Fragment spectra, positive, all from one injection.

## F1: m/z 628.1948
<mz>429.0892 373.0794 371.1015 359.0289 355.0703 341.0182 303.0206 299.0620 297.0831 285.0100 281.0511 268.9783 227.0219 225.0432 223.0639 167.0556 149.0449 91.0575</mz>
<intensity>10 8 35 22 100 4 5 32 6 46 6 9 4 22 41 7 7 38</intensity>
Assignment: Likely siloxane background ion. RT = 685 s

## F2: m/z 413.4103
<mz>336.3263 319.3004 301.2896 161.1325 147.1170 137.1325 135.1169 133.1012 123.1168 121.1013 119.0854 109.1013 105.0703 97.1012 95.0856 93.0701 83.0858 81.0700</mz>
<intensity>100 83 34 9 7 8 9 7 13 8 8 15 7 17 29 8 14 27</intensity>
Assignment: Low-mass fragments fit 161.1325 C12H17+, 147.1170 C11H15+, 137.1325 C10H17+, 135.1169 C10H15+, 133.1012 C10H13+, 123.1168 C9H15+, 121.1013 C9H13+, 119.0854 C9H11+, 109.1013 C8H13+, 105.0703 C8H9+, 97.1012 C7H13+, 95.0856 C7H11+, 93.0701 C7H9+, 83.0858 C6H11+, 81.0700 C6H9+. Ranked ion formulas (unconfirmed): C25H53N2O2+ (score 0.28, explains 82%). RT = 696 s

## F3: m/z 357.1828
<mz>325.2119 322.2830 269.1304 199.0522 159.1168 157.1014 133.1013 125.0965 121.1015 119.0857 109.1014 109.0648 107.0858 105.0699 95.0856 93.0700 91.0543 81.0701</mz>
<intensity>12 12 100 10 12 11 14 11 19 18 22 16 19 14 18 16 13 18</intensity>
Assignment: Ion formula probably C20H30KO3+. RT = 640 s.
Peaks:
81.0701: C6H9+
91.0543: C7H7+
93.0700: C7H9+
95.0856: C7H11+
105.0699: C8H9+
107.0858: C8H11+
109.0648: C7H9O+
109.1014: C8H13+
119.0857: C9H11+
121.1015: C9H13+
125.0965: C8H13O+
133.1013: C10H13+
157.1014: C12H13+
159.1168: C12H15+
199.0522: C11H12KO+
269.1304: C16H22KO+ (C4H8O2 lost)

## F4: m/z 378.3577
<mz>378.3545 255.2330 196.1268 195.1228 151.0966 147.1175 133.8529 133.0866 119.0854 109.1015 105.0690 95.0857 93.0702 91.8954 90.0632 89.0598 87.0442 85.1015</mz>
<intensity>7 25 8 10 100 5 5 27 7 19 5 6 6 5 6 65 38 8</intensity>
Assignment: Likely formula C21H44O4 ([M+NH4]+, ion C21H48NO4+). Class: Organooxygen compounds. RT = 657 s.
Chance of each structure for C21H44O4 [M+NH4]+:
0.51 2-[2-(2-pentadecoxyethoxy)ethoxy]ethanol, CCCCCCCCCCCCCCCOCCOCCOCCO
0.49 none of these
Peaks:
85.1015: C6H13+
87.0442: C4H7O2+
93.0702: C7H9+
95.0857: C7H11+
105.0690: C8H9+
109.1015: C8H13+
119.0854: C9H11+
147.1175: C11H15+
151.0966: C6H15O4+
378.3545: C21H48NO4+ precursor

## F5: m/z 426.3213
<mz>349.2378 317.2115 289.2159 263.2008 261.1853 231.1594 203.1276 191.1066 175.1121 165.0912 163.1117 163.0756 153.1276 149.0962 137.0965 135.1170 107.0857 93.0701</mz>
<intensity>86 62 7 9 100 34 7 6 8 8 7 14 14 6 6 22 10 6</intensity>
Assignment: Ion formula probably C24H44NO5+. RT = 654 s.
Peaks:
93.0701: C7H9+
107.0857: C8H11+
135.1170: C10H15+
137.0965: C9H13O+
149.0962: C10H13O+
153.1276: C10H17O+
163.0756: C10H11O2+
163.1117: C11H15O+
165.0912: C10H13O2+
175.1121: C12H15O+
191.1066: C12H15O2+
203.1276: C10H19O4+
231.1594: C12H23O4+
263.2008: C17H27O2+
349.2378: C21H33O4+ (C3H11NO lost)

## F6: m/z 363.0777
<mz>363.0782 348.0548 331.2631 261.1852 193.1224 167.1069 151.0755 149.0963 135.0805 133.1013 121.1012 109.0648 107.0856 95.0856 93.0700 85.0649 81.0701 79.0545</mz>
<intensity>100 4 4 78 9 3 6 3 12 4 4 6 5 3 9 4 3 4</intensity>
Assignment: Low-mass fragments fit 151.0755 C9H11O2+, 135.0805 C9H11O+, 133.1013 C10H13+, 109.0648 C7H9O+, 107.0856 C8H11+, 93.0700 C7H9+, 85.0649 C5H9O+, 79.0545 C6H7+. RT = 639 s

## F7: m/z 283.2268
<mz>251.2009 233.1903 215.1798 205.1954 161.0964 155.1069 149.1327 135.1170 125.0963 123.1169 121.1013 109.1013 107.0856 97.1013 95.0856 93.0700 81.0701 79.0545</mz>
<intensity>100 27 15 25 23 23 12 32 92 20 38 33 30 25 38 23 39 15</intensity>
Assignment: Tentatively the lipid FA 16:2;O methyl ester (C17H30O3, [M+H]+). RT = 641 s.
Peaks:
79.0545: C6H7+
81.0701: C6H9+
93.0700: C7H9+
95.0856: C7H11+
97.1013: C7H13+
107.0856: C8H11+
109.1013: C8H13+
121.1013: C9H13+
123.1169: C9H15+
125.0963: C8H13O+
135.1170: C10H15+
149.1327: C11H17+
155.1069: C9H15O2+
205.1954: C15H25+ (C2H6O3 lost)
215.1798: C16H23+ (CH8O3 lost)
233.1903: C16H25O+ (CH6O2 lost)
251.2009: C16H27O2+ (CH4O lost)

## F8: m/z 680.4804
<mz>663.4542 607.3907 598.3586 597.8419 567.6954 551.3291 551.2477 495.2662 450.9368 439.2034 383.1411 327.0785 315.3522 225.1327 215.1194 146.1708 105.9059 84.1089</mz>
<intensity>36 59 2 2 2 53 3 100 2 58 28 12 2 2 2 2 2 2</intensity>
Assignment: [M+NH4]+ of C42H63O4P, probably Tris(2,4-di-tert-butylphenyl)phosphate, CC(C)(C)c1ccc(OP(=O)(Oc2ccc(C(C)(C)C)cc2C(C)(C)C)Oc2ccc(C(C)(C)C)cc2C(C)(C)C)c(C(C)(C)C)c1. Class: Organic phosphoric acids and derivatives. RT = 767 s.
Chance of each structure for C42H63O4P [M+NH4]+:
0.84 Tris(2,4-di-tert-butylphenyl)phosphate, CC(C)(C)c1ccc(OP(=O)(Oc2ccc(C(C)(C)C)cc2C(C)(C)C)Oc2ccc(C(C)(C)C)cc2C(C)(C)C)c(C(C)(C)C)c1
0.16 none of these
Peaks:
327.0785: C18H16O4P+
383.1411: C22H24O4P+
439.2034: C26H32O4P+
495.2662: C30H40O4P+
551.3291: C34H48O4P+
607.3907: C38H56O4P+ (C4H11N lost)
663.4542: C42H64O4P+ (NH3 lost)

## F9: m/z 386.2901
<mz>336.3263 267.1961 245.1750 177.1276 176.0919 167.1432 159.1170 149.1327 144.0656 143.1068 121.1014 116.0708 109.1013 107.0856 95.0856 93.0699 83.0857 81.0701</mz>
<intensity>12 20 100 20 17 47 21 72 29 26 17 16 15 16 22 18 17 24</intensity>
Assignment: Ion formula probably C21H40NO5+. RT = 648 s.
Peaks:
81.0701: C6H9+
83.0857: C6H11+
93.0699: C7H9+
95.0856: C7H11+
107.0856: C8H11+
109.1013: C8H13+
116.0708: C5H10NO2+
121.1014: C9H13+
143.1068: C8H15O2+
144.0656: C6H10NO3+
149.1327: C11H17+
159.1170: C12H15+
167.1432: C11H19O+
176.0919: C7H14NO4+
177.1276: C12H17O+
245.1750: C13H25O4+
267.1961: C16H27O3+

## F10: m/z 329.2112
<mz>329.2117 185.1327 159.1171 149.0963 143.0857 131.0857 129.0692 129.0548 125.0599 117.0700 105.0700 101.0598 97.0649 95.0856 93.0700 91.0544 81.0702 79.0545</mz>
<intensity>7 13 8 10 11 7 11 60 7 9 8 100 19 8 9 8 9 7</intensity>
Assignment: Tentatively the lipid FA 20:7;O methyl ester (C21H28O3, [M+H]+). RT = 643 s.
Peaks:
79.0545: C6H7+
81.0702: C6H9+
91.0544: C7H7+
93.0700: C7H9+
95.0856: C7H11+
97.0649: C6H9O+
101.0598: C5H9O2+
105.0700: C8H9+
117.0700: C9H9+
125.0599: C7H9O2+
129.0548: C6H9O3+
129.0692: C10H9+
131.0857: C10H11+
143.0857: C11H11+
149.0963: C10H13O+
159.1171: C12H15+
185.1327: C14H17+
329.2117: C21H29O3+ precursor

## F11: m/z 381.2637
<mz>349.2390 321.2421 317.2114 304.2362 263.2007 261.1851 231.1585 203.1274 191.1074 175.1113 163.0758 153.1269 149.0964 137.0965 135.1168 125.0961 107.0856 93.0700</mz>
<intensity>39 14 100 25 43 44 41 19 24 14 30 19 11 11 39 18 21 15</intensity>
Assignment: Likely formula C22H36O5 ([M+H]+, ion C22H37O5+). RT = 655 s.
Peaks:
93.0700: C7H9+
107.0856: C8H11+
125.0961: C8H13O+
135.1168: C10H15+
137.0965: C9H13O+
149.0964: C10H13O+
153.1269: C10H17O+
163.0758: C10H11O2+
175.1113: C12H15O+
191.1074: C12H15O2+
203.1274: C10H19O4+
231.1585: C12H23O4+
261.1851: C17H25O2+
263.2007: C17H27O2+
317.2114: C20H29O3+ (C2H8O2 lost)
321.2421: C20H33O3+ (C2H4O2 lost)

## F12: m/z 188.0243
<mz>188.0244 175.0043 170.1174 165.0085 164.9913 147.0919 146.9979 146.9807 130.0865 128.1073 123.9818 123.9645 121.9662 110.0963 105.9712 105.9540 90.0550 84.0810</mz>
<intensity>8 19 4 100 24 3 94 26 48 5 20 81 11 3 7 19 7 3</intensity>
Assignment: Probably not a sample metabolite as such: iron adduct ion, FeC5H12N2O2+. RT = 779 s

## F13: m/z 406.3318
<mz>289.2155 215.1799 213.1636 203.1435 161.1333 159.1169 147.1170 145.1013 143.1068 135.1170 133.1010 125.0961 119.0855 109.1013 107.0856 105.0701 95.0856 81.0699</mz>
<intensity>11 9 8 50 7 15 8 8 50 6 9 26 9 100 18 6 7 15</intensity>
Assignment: Likely formula C25H40O3 ([M+NH4]+, ion C25H44NO3+). RT = 668 s.
Peaks:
81.0699: C6H9+
95.0856: C7H11+
105.0701: C8H9+
107.0856: C8H11+
109.1013: C8H13+
119.0855: C9H11+
125.0961: C8H13O+
133.1010: C10H13+
135.1170: C10H15+
143.1068: C8H15O2+
145.1013: C11H13+
147.1170: C11H15+
159.1169: C12H15+
161.1333: C12H17+
203.1435: C14H19O+
213.1636: C16H21+
215.1799: C16H23+
289.2155: C19H29O2+

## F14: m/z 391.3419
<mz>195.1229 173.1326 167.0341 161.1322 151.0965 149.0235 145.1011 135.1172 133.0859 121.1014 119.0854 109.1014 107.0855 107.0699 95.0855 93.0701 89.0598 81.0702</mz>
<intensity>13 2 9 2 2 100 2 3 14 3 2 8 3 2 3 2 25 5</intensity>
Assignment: Composition C22H47O5+; not identified further. RT = 668 s

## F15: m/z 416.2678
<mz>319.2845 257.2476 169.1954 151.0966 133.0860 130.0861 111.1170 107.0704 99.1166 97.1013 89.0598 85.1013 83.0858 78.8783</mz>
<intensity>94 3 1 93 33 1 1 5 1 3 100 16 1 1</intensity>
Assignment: [M+NH4]+ of C18H38O7S; probably 2-[2-(2-dodecoxyethoxy)ethoxy]ethyl hydrogen sulfate, CCCCCCCCCCCCOCCOCCOCCOS(=O)(=O)O or a near isomer. Class: Organic sulfuric acids and derivatives. RT = 707 s.
Chance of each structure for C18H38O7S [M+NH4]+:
0.70 2-[2-(2-dodecoxyethoxy)ethoxy]ethyl hydrogen sulfate, CCCCCCCCCCCCOCCOCCOCCOS(=O)(=O)O
0.30 none of these
Peaks:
85.1013: C6H13+
89.0598: C4H9O2+
107.0704: C4H11O3+
133.0860: C6H13O3+
151.0966: C6H15O4+
319.2845: C18H39O4+ (H3NO3S lost)

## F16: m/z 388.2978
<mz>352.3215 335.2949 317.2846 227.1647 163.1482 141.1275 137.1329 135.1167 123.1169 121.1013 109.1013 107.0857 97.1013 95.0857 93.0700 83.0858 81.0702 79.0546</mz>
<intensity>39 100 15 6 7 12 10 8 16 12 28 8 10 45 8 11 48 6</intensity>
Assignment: Mass differences fit HCl to 352.3215. Low-mass fragments fit 163.1482 C12H19+, 141.1275 C9H17O+, 137.1329 C10H17+, 135.1167 C10H15+, 123.1169 C9H15+, 121.1013 C9H13+, 109.1013 C8H13+, 107.0857 C8H11+, 97.1013 C7H13+, 95.0857 C7H11+, 93.0700 C7H9+, 83.0858 C6H11+, 81.0702 C6H9+, 79.0546 C6H7+. Ranked ion formulas (unconfirmed): C21H43NO3P+ (score 0.11, explains 89%). RT = 656 s

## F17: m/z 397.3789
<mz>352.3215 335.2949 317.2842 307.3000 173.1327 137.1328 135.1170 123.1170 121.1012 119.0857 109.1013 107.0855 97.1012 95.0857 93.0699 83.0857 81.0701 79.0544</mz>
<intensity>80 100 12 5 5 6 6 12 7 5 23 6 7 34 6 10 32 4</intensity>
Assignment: Mass differences fit C2H7N to 352.3215. Low-mass fragments fit 137.1328 C10H17+, 135.1170 C10H15+, 123.1170 C9H15+, 121.1012 C9H13+, 109.1013 C8H13+, 107.0855 C8H11+, 97.1012 C7H13+, 95.0857 C7H11+, 93.0699 C7H9+, 83.0857 C6H11+, 81.0701 C6H9+. Ranked ion formulas (unconfirmed): C24H49N2O2+ (score 0.25, explains 79%). RT = 654 s

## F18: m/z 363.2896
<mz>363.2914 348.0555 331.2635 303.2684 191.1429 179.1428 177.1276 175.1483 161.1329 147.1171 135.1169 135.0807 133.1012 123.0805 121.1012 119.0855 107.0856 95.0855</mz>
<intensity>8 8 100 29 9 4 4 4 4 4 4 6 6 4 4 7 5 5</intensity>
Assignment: Likely formula C23H38O3 ([M+H]+, ion C23H39O3+). RT = 673 s.
Peaks:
95.0855: C7H11+
107.0856: C8H11+
119.0855: C9H11+
121.1012: C9H13+
123.0805: C8H11O+
133.1012: C10H13+
135.0807: C9H11O+
177.1276: C12H17O+
191.1429: C13H19O+
303.2684: C21H35O+ (C2H4O2 lost)
331.2635: C22H35O2+ (CH4O lost)
363.2914: C23H39O3+ precursor

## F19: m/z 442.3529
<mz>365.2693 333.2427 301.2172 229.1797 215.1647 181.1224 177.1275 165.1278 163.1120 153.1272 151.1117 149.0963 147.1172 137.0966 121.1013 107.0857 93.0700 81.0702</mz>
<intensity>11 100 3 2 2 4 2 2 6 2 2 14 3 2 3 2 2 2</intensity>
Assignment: Ion formula probably C25H48NO5+. Another ion of the same compound would help confirm this. Much of the strong signal is not assigned to this ion. RT = 662 s

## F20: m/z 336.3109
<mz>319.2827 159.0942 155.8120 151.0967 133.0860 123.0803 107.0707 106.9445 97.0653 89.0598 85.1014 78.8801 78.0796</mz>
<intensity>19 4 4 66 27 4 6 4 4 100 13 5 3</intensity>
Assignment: [M+NH4]+ of C18H38O4; probably Triethylene Glycol Monododecyl Ether, CCCCCCCCCCCCOCCOCCOCCO or a near isomer. Class: Organooxygen compounds. RT = 708 s.
Chance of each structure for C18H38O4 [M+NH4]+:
0.71 Triethylene Glycol Monododecyl Ether, CCCCCCCCCCCCOCCOCCOCCO
0.06 2-[2-[2-(10-methylundecoxy)ethoxy]ethoxy]ethanol, CC(C)CCCCCCCCCOCCOCCOCCO
0.05 2-[2-[2-(3-methylundecoxy)ethoxy]ethoxy]ethanol, CCCCCCCCC(C)CCOCCOCCOCCO
0.04 2-[2-[2-(9-methylundecoxy)ethoxy]ethoxy]ethanol, CCC(C)CCCCCCCCOCCOCCOCCO
0.03 2-[2-[2-(5-methylundecoxy)ethoxy]ethoxy]ethanol, CCCCCCC(C)CCCCOCCOCCOCCO
0.11 none of these
Peaks:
85.1014: C6H13+
107.0707: C4H11O3+
123.0803: C8H11O+
151.0967: C6H15O4+

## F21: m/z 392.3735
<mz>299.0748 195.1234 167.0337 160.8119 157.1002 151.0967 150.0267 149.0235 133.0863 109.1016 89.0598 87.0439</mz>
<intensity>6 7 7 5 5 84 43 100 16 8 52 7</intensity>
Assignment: Ion formula probably C22H50NO4+. RT = 669 s.
Peaks:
87.0439: C4H7O2+
109.1016: C8H13+
151.0967: C6H15O4+

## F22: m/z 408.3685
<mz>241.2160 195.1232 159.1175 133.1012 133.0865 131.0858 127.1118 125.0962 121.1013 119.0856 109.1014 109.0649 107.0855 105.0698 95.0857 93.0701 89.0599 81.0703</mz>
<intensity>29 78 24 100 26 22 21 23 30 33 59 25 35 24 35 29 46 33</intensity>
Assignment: Likely formula C22H46O5 ([M+NH4]+, ion C22H50NO5+). This scan alone may not settle the call. RT = 644 s.
Chance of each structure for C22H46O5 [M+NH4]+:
0.27 2-[2-[2-(2-tetradecoxyethoxy)ethoxy]ethoxy]ethanol, CCCCCCCCCCCCCCOCCOCCOCCOCCO
0.73 none of these
Peaks:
81.0703: C6H9+
93.0701: C7H9+
95.0857: C7H11+
105.0698: C8H9+
107.0855: C8H11+
109.0649: C7H9O+
109.1014: C8H13+
119.0856: C9H11+
121.1013: C9H13+
125.0962: C8H13O+
127.1118: C8H15O+
131.0858: C10H11+
133.1012: C10H13+
159.1175: C12H15+
195.1232: C8H19O5+

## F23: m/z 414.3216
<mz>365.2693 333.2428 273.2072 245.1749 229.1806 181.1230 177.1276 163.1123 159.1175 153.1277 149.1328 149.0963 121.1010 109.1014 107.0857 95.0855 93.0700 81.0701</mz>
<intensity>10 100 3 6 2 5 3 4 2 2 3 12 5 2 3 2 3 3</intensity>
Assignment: Likely formula C23H40O5 ([M+NH4]+, ion C23H44NO5+). RT = 663 s.
Peaks:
121.1010: C9H13+
149.0963: C10H13O+
163.1123: C11H15O+
181.1230: C11H17O2+
245.1749: C13H25O4+
333.2428: C21H33O3+ (C2H11NO2 lost)
365.2693: C22H37O4+ (CH7NO lost)

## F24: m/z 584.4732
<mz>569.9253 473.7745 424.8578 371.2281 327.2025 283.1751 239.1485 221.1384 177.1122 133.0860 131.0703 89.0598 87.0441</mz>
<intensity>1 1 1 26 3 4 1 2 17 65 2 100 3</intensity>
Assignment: Tentatively CCCCCCCCCCCCCCOCCOCCOCCOCCOCCOCCOCCOCCO or a related isomer (C30H62O9, [M+NH4]+). Class: Organooxygen compounds. RT = 665 s.
Chance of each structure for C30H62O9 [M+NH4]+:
0.60 CCCCCCCCCCCCCCOCCOCCOCCOCCOCCOCCOCCOCCO
0.40 none of these
Peaks:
89.0598: C4H9O2+
133.0860: C6H13O3+
177.1122: C8H17O4+
371.2281: C16H35O9+

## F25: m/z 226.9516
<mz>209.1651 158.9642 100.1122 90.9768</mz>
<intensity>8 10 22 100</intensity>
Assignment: Likely inorganic or metal-containing ion. RT = 760 s

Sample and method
Source given for the study: Ocean Environmental Samples
Instrument: Q Exactive
Study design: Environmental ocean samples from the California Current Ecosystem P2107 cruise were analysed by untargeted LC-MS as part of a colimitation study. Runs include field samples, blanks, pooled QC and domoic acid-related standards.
Method: Q Exactive
Project: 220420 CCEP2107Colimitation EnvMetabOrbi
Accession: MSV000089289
